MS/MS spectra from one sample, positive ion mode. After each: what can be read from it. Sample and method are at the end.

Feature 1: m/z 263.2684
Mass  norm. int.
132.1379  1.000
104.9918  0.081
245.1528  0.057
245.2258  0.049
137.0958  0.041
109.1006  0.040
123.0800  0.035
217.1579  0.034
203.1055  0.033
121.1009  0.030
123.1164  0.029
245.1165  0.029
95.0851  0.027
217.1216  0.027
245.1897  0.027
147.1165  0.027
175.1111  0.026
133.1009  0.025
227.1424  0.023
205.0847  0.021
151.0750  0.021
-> Tentative composition C14H35N2O2+. (p = 0.74). Retention 610 s.
Peak assignments: 132.1379 C7H18NO+

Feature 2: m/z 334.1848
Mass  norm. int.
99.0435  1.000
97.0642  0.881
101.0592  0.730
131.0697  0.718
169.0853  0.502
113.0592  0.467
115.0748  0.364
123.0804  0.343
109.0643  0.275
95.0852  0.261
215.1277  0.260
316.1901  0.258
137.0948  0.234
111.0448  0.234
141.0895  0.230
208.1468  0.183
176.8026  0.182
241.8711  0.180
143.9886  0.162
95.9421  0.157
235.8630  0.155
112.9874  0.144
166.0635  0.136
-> Tentative composition C15H28NO7+. This spectrum alone may not be enough to confirm it. (p = 0.82). Retention 613 s.
Peak assignments: 95.0852 C7H11+; 97.0642 C6H9O+; 99.0435 C5H7O2+; 101.0592 C5H9O2+; 109.0643 C7H9O+; 112.9874 C4HO4+; 113.0592 C6H9O2+; 115.0748 C6H11O2+; 123.0804 C8H11O+; 131.0697 C6H11O3+; 137.0948 C9H13O+; 169.0853 C9H13O3+; 215.1277 C11H19O4+

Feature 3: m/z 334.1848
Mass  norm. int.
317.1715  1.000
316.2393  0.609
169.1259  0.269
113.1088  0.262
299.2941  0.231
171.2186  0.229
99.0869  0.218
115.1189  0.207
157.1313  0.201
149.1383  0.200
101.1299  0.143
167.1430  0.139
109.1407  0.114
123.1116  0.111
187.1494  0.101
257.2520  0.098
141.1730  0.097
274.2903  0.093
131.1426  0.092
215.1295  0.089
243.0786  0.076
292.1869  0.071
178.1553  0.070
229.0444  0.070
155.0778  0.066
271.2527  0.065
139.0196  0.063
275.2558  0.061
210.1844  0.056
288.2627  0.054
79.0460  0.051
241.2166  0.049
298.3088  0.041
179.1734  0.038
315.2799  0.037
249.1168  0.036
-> Small ions: 167.1430 C11H19O+, 131.1426 C8H19O+. Retention 613 s.

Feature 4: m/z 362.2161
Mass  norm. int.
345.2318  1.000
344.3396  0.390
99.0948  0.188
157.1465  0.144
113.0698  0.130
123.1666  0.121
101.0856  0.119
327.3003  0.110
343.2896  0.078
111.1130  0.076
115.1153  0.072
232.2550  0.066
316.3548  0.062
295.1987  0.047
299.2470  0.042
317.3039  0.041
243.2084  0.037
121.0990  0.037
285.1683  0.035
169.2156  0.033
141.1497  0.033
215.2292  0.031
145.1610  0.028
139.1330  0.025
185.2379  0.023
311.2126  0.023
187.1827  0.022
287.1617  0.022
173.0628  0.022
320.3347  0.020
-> The ion is C17H32NO7+. This scan alone may not settle the call. Much of the strong signal is not assigned to this ion. Retention 614 s.

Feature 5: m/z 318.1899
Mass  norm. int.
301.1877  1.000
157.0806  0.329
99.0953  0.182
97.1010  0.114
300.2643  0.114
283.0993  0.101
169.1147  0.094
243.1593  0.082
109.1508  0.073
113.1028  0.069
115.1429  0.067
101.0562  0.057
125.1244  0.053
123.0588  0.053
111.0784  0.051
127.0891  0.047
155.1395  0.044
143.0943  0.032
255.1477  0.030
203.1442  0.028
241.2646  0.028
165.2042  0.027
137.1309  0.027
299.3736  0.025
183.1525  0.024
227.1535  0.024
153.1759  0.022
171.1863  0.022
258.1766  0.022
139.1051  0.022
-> The ion is C15H28NO6+. This scan alone may not settle the call. (p = 0.97). Retention 617 s.
Peak assignments: 97.1010 C7H13+; 243.1593 C13H23O4+ (loss of C2H5NO2)

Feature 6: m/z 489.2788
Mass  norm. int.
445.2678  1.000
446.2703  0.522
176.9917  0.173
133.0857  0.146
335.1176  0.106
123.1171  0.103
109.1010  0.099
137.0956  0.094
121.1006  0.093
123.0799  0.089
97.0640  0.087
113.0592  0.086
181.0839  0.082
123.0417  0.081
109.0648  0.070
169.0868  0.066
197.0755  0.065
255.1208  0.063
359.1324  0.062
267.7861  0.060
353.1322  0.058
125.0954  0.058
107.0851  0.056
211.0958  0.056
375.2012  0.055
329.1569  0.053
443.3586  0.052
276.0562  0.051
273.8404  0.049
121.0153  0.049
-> Small ions: 137.0956 C9H13O+, 133.0857 C6H13O3+, 125.0954 C8H13O+, 123.1171 C9H15+, 123.0799 C8H11O+, 121.1006 C9H13+, 113.0592 C6H9O2+, 109.1010 C8H13+, 109.0648 C7H9O+, 107.0851 C8H11+. Retention 618 s.

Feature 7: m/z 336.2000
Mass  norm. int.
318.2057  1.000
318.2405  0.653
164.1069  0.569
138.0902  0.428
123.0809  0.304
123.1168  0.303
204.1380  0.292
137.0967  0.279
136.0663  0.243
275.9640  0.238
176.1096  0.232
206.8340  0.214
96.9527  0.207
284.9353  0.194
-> Tentative composition C15H30NO7+. Another ion of the same compound would help confirm this. Retention 619 s.

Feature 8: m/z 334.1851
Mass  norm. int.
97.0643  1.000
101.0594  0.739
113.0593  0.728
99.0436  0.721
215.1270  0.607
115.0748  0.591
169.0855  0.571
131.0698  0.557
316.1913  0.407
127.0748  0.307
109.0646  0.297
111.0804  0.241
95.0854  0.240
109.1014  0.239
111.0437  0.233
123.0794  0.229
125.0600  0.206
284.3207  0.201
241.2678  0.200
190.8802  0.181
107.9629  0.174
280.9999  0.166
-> Tentative composition C15H28NO7+. This spectrum alone may not be enough to confirm it. (p = 0.81). Retention 623 s.
Peak assignments: 95.0854 C7H11+; 97.0643 C6H9O+; 99.0436 C5H7O2+; 101.0594 C5H9O2+; 109.0646 C7H9O+; 109.1014 C8H13+; 111.0437 C6H7O2+; 111.0804 C7H11O+; 113.0593 C6H9O2+; 115.0748 C6H11O2+; 123.0794 C8H11O+; 125.0600 C7H9O2+; 127.0748 C7H11O2+; 131.0698 C6H11O3+; 169.0855 C9H13O3+; 215.1270 C11H19O4+

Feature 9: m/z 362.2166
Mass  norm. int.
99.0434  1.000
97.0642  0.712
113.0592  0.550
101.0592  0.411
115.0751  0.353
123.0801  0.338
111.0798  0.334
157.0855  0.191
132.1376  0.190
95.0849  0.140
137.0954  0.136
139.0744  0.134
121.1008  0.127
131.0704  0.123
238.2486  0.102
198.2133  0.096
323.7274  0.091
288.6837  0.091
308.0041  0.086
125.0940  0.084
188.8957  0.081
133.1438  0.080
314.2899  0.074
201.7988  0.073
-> Likely formula C17H28O7 ([M+NH4]+, ion C17H32NO7+). (p = 0.79). Retention 624 s.
Peak assignments: 95.0849 C7H11+; 97.0642 C6H9O+; 99.0434 C5H7O2+; 101.0592 C5H9O2+; 111.0798 C7H11O+; 113.0592 C6H9O2+; 115.0751 C6H11O2+; 121.1008 C9H13+; 123.0801 C8H11O+; 131.0704 C6H11O3+; 137.0954 C9H13O+; 139.0744 C8H11O2+; 157.0855 C8H13O3+

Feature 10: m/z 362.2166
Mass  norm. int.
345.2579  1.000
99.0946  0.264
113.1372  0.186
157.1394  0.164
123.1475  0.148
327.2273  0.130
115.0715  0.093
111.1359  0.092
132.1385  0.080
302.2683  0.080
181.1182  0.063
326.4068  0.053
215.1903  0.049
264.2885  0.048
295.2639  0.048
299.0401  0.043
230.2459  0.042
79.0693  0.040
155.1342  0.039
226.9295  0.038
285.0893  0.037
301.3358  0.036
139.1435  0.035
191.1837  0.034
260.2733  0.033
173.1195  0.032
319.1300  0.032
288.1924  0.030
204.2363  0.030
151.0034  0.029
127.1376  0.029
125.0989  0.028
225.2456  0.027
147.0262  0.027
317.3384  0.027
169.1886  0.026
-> The ion is C17H32NO7+. This scan alone may not settle the call. Much of the strong signal is not assigned to this ion. Retention 624 s.

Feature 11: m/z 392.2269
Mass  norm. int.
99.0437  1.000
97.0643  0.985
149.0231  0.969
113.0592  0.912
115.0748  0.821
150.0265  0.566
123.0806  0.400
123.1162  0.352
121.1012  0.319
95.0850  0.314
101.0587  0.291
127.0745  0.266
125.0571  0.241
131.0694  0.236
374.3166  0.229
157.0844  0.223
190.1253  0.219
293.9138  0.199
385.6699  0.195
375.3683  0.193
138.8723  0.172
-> Tentative composition C18H34NO8+. This scan alone may not settle the call. (p = 0.71). Retention 624 s.
Peak assignments: 95.0850 C7H11+; 97.0643 C6H9O+; 99.0437 C5H7O2+; 101.0587 C5H9O2+; 113.0592 C6H9O2+; 115.0748 C6H11O2+; 121.1012 C9H13+; 123.0806 C8H11O+; 123.1162 C9H15+; 127.0745 C7H11O2+; 131.0694 C6H11O3+; 149.0231 C8H5O3+

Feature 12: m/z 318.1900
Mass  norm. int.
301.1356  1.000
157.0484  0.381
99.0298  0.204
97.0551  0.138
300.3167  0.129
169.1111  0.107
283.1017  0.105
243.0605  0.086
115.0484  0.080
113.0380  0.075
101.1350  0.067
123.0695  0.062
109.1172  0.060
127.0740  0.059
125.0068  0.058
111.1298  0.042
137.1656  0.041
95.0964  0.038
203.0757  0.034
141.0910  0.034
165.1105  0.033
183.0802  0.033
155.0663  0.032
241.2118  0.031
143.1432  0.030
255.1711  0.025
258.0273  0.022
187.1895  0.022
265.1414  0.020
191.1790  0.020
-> The ion is C15H28NO6+. This scan alone may not settle the call. Much of the strong signal is not assigned to this ion. Retention 627 s.

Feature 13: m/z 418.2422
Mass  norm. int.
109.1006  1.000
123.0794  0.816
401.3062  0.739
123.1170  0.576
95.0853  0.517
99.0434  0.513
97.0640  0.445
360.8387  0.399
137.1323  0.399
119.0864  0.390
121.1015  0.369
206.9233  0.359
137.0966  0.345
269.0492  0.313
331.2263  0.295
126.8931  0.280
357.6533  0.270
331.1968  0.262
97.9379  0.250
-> Small ions: 137.1323 C10H17+, 123.1170 C9H15+, 109.1006 C8H13+, 99.0434 C5H7O2+, 95.0853 C7H11+. Retention 629 s.

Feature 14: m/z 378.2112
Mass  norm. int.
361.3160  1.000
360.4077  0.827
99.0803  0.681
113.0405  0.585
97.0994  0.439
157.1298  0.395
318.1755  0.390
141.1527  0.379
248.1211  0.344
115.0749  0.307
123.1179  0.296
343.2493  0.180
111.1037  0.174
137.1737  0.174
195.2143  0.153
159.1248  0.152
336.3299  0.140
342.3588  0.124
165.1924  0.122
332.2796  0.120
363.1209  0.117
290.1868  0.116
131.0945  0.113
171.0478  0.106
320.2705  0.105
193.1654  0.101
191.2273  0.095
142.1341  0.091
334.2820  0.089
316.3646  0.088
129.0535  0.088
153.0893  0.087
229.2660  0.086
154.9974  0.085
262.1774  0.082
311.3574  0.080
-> Small ions: 115.0749 C6H11O2+, 99.0803 C6H11O+. Retention 632 s.

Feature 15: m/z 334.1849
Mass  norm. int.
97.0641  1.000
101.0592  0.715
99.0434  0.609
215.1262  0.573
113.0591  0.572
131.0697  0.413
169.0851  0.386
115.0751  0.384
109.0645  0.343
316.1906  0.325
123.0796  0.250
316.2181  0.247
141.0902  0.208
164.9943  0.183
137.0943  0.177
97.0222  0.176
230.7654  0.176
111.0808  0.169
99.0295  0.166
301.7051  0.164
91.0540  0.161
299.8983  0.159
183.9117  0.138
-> Tentative composition C15H28NO7+. This spectrum alone may not be enough to confirm it. (p = 0.81). Retention 632 s.
Peak assignments: 91.0540 C7H7+; 97.0641 C6H9O+; 99.0434 C5H7O2+; 101.0592 C5H9O2+; 109.0645 C7H9O+; 111.0808 C7H11O+; 113.0591 C6H9O2+; 115.0751 C6H11O2+; 123.0796 C8H11O+; 131.0697 C6H11O3+; 141.0902 C8H13O2+; 169.0851 C9H13O3+; 215.1262 C11H19O4+

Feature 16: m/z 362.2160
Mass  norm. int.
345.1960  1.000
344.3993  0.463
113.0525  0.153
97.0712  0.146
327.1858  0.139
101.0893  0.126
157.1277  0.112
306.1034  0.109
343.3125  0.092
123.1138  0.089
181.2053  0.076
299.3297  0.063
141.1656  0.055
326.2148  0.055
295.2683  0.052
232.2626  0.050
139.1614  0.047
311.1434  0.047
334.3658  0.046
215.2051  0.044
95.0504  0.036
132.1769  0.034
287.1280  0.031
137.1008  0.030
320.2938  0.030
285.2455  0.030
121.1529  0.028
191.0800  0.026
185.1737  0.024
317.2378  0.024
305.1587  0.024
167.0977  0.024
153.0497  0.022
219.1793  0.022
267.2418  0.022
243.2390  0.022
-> The ion is C17H32NO7+. This scan alone may not settle the call. Much of the strong signal is not assigned to this ion. Retention 633 s.

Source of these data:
Source: Homo sapiens
MS platform: LTQ Velos ETD
Material: blood plasma
Method: LC-MS/MS lipidomics, positive mode
Project: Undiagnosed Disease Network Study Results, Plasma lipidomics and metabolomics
